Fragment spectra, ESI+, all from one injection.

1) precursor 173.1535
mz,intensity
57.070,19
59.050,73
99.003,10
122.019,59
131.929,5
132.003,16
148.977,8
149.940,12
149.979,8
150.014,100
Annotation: The ion is C10H21O2+. Much of the strong signal is not assigned to this ion. RT = 349 s

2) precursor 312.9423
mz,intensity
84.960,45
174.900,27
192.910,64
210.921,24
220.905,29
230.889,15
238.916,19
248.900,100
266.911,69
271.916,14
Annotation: Reads as inorganic or metal-containing ion. (p = 0.80). RT = 344 s

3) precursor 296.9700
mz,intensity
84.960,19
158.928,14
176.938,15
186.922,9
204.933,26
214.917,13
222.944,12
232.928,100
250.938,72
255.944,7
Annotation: Reads as inorganic or metal-containing ion. (p = 0.80). RT = 324 s

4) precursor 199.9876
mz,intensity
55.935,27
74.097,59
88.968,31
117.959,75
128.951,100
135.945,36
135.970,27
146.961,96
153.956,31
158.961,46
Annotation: Reads as inorganic or metal-containing ion. (p = 0.80). RT = 320 s

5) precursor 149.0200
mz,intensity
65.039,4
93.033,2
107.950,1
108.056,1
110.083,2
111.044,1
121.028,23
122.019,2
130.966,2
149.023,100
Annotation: Formula: undetermined. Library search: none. RT = 365 s

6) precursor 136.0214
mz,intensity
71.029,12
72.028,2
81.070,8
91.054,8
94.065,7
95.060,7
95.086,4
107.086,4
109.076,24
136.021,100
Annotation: Formula: undetermined. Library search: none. RT = 352 s

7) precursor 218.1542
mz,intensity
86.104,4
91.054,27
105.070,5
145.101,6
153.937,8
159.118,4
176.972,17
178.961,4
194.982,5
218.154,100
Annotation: Best ion formula, uncertain: C14H20NO+. RT = 335 s

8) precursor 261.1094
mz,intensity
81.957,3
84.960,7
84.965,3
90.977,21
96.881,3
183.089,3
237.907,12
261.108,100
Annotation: Reads as inorganic or metal-containing ion. This scan alone may not settle the call. (p = 0.78). RT = 326 s

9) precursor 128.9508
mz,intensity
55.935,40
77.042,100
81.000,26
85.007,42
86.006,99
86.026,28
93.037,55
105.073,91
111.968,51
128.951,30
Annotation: Best ion formula, uncertain: C2H3Cl2O2+. The call may need more than this one scan. Much of the strong signal is not assigned to this ion. RT = 350 s

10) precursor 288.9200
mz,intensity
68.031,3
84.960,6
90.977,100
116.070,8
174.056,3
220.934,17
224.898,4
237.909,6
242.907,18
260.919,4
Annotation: Reads as inorganic or metal-containing ion. This scan alone may not settle the call. (p = 0.63). RT = 365 s

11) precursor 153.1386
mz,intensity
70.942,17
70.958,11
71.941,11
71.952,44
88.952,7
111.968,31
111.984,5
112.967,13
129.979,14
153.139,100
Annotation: The ion is C9H17N2+. Another ion of the same compound would help confirm this. Much of the strong signal is not assigned to this ion. RT = 331 s

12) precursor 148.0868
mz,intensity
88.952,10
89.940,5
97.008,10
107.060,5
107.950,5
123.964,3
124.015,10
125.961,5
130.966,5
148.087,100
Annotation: Best ion formula, uncertain: C8H10N3+. The call may need more than this one scan. RT = 331 s

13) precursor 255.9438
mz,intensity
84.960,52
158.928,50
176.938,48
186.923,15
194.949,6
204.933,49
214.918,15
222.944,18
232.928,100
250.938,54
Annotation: Reads as inorganic or metal-containing ion. (p = 0.80). RT = 336 s

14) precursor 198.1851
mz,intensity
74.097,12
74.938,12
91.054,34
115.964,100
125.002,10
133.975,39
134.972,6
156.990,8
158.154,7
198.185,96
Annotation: Best ion formula, uncertain: C12H24NO+. This scan alone may not settle the call. Much of the strong signal is not assigned to this ion. RT = 346 s

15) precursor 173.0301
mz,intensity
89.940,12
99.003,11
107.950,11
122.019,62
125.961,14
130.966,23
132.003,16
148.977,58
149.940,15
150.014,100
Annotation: Reads as inorganic or metal-containing ion. (p = 0.80). RT = 354 s

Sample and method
Source given for the study: food fermentation metagenome
Mass spectrometer: Q Exactive
Preparation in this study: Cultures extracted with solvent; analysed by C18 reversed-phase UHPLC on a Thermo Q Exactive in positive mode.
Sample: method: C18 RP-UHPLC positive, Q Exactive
Title: cheese cultures - Jan 2018
Accession: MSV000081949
